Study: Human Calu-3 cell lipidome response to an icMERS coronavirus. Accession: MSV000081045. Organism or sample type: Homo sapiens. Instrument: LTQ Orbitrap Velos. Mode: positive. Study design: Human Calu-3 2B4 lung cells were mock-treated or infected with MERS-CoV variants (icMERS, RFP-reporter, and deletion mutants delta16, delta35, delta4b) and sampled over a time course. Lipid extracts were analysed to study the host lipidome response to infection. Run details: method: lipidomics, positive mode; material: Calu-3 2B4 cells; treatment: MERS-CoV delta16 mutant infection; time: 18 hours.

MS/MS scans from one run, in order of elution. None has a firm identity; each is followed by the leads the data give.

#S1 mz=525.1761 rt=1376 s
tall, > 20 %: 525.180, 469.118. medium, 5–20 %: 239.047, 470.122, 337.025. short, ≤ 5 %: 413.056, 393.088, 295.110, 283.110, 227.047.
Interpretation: Best ion formula, uncertain: C25H35O8P2+. A better scan would help confirm this.
Peaks: 525.180 precursor; 469.118 C21H27O8P2+ loss of C4H8; 413.056 C17H19O8P2+ loss of C8H16; 337.025 C11H15O8P2+ loss of C14H20; 239.047 C11H12O4P+
Candidates for C25H34O8P2 [M+H]+, with the chance of each: CC(C)(C)c1ccc(OP2(=O)OCC3(CO2)COP(=O)(Oc2ccc(C(C)(C)C)cc2)OC3)cc1 (in silico), p=8%; CC(C)(C)c1ccccc1OP1(=O)OCC2(CO1)COP(=O)(Oc1ccccc1C(C)(C)C)OC2 (in silico), p=3%; other, p=89%

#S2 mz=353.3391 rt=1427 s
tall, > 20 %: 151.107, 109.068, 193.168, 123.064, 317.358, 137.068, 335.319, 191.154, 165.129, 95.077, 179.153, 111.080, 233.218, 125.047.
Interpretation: Composition C23H45O2+; not identified further. A better scan would help confirm this. Much of the strong signal is not assigned to this ion.

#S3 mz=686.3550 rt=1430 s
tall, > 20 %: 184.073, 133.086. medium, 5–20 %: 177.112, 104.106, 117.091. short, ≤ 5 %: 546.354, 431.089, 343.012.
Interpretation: By mass alone: 133.086 C6H13O3+, 117.091 C6H13O2+, 104.106 C5H14NO+.

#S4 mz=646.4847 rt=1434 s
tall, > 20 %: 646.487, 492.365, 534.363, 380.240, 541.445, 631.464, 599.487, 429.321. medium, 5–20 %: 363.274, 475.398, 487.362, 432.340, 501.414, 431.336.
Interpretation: Ranked ion formulas (unconfirmed): C35H68NO9+ (87% of fragment height).

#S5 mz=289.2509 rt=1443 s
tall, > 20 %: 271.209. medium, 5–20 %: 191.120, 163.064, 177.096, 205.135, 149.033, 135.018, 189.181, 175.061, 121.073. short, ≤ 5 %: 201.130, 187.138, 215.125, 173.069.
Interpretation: Composition C20H33O+; not identified further. A better scan would help confirm this. Much of the strong signal is not assigned to this ion.

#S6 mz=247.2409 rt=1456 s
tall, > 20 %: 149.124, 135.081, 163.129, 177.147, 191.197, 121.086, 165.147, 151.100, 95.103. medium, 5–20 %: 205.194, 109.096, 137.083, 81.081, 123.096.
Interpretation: Composition C18H31+; not identified further. A better scan would help confirm this. Much of the strong signal is not assigned to this ion.

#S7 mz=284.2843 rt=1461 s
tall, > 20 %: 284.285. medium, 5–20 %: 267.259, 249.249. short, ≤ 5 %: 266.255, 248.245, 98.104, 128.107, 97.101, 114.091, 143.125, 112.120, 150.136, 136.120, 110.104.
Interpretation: Losses from the precursor: NH3 to 267.259, H2O + NH3 to 249.249.

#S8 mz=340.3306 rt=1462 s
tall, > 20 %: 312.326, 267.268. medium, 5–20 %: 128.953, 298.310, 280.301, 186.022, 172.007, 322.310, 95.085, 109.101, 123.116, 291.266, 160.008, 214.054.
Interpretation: Ranked ion formulas (unconfirmed): C20H42N3O+ (61% of fragment height). If right, neutral C20H41N3O, [M+H]+. Under C20H42N3O+: fragments: 298.310 C19H40NO+, 280.301 C19H38N+, 267.268 C18H35O+, 123.116 C9H15+, 109.101 C8H13+, 95.085 C7H11+.

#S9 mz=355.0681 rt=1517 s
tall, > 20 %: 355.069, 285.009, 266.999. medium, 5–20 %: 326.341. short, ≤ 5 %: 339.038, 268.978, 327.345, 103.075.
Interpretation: Reads as siloxane background ion.

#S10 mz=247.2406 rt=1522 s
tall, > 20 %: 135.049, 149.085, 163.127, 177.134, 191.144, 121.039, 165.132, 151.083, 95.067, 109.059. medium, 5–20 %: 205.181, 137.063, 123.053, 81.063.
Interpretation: Composition C18H31+; not identified further. A better scan would help confirm this. Much of the strong signal is not assigned to this ion.

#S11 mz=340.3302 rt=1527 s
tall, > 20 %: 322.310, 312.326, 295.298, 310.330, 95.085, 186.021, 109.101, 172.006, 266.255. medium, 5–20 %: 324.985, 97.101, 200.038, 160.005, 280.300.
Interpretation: By mass alone: 109.101 C8H13+, 97.101 C7H13+, 95.085 C7H11+.

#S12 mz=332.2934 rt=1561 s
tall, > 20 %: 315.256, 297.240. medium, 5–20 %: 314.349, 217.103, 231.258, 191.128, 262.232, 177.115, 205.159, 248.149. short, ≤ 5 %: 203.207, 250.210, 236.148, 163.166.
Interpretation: Best ion formula, uncertain: C22H38NO+.

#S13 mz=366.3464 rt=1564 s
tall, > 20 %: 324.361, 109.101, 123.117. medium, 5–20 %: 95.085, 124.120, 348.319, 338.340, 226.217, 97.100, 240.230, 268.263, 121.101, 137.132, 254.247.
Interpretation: By mass alone: 123.117 C9H15+, 121.101 C9H13+, 109.101 C8H13+, 97.100 C7H13+, 95.085 C7H11+.

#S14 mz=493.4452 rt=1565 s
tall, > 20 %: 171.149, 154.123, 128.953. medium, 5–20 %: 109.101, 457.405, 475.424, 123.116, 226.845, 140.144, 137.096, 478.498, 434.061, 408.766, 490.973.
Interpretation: By mass alone: 171.149 C9H19N2O+, 154.123 C9H16NO+, 137.096 C9H13O+, 109.101 C8H13+.

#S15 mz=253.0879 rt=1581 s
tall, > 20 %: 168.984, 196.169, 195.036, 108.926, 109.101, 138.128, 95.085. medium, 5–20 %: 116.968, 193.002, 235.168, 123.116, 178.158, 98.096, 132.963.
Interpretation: By mass alone: 123.116 C9H15+, 109.101 C8H13+, 95.085 C7H11+.

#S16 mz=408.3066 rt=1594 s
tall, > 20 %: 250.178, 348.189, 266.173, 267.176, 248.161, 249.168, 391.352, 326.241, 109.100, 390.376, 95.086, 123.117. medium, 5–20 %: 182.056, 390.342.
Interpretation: By mass alone: 123.117 C9H15+, 109.100 C8H13+, 95.086 C7H11+.

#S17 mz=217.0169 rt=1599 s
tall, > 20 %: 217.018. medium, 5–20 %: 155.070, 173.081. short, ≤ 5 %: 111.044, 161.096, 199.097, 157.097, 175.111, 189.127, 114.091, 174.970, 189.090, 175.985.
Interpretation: By mass alone: 111.044 C6H7O2+.

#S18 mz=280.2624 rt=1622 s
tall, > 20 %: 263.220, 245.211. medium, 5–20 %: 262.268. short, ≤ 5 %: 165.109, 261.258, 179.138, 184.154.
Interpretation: Composition C18H34NO+; not identified further. A better scan would help confirm this. Much of the strong signal is not assigned to this ion.

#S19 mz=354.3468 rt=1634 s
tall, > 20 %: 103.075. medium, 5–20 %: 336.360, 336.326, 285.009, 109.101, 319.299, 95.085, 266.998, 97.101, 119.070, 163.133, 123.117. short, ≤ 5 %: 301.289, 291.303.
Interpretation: By mass alone: 123.117 C9H15+, 119.070 C5H11O3+, 109.101 C8H13+, 97.101 C7H13+, 95.085 C7H11+.

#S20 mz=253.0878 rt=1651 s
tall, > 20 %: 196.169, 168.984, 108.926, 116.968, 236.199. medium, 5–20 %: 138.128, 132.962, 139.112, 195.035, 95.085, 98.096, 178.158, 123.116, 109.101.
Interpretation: By mass alone: 139.112 C9H15O+, 123.116 C9H15+, 109.101 C8H13+, 95.085 C7H11+.

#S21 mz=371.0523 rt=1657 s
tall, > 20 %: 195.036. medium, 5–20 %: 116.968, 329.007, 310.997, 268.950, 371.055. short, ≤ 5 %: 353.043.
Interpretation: Reads as metal adduct ion.

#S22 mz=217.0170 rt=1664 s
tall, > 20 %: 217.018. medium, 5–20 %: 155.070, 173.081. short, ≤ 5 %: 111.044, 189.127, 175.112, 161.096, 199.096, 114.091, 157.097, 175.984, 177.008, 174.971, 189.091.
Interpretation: By mass alone: 111.044 C6H7O2+.

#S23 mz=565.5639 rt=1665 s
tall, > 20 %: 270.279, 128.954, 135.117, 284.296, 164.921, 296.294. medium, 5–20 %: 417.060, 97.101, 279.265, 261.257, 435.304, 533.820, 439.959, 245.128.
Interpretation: Best ion formula, uncertain: C36H73N2O2+.

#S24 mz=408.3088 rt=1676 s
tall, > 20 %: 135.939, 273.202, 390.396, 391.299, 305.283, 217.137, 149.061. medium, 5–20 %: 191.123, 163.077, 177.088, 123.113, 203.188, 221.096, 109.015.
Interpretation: Best ion formula, uncertain: C24H42NO4+. Much of the strong signal is not assigned to this ion.

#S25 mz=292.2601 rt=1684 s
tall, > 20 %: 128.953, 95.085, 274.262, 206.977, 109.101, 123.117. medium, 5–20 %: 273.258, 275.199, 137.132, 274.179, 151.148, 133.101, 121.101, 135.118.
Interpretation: Unassigned.

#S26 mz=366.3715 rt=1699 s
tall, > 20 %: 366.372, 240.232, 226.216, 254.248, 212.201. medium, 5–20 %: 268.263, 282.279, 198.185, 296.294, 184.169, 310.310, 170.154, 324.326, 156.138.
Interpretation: [M+H]+ of C24H47NO; a weak lead is N-pentylnonadec-9-enamide, CCCCCCCCCC=CCCCCCCCC(=O)NCCCCC or something close to it. Likely class: Fatty Acyls.
Peaks: 366.372 precursor; 324.326 C21H42NO+ loss of C3H6; 310.310 C20H40NO+ loss of C4H8; 296.294 C19H38NO+ loss of C5H10; 282.279 C18H36NO+ loss of C6H12; 268.263 C17H34NO+ loss of C7H14; 254.248 C16H32NO+ loss of C8H16; 240.232 C15H30NO+ loss of C9H18; 226.216 C14H28NO+ loss of C10H20; 212.201 C13H26NO+ loss of C11H22; 198.185 C12H24NO+ loss of C12H24; 184.169 C11H22NO+ loss of C13H26; 170.154 C10H20NO+ loss of C14H28; 156.138 C9H18NO+

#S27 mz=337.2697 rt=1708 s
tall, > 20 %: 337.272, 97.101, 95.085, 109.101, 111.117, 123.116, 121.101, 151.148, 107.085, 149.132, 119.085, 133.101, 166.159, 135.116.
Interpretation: By mass alone: 135.116 C10H15+, 133.101 C10H13+, 123.116 C9H15+, 121.101 C9H13+, 119.085 C9H11+, 111.117 C8H15+, 109.101 C8H13+, 107.085 C8H11+, 97.101 C7H13+, 95.085 C7H11+.

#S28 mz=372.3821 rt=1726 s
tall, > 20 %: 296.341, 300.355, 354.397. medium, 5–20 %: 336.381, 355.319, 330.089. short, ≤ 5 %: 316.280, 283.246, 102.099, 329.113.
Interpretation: Composition C23H50NO2+; not identified further. A better scan would help confirm this.

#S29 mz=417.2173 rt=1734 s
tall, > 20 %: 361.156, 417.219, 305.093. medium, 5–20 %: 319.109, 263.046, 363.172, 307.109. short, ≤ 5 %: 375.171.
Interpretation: Ranked ion formulas (unconfirmed): C24H34O4P+ (96% of fragment height). Losses from the precursor: C4H8 to 361.156.
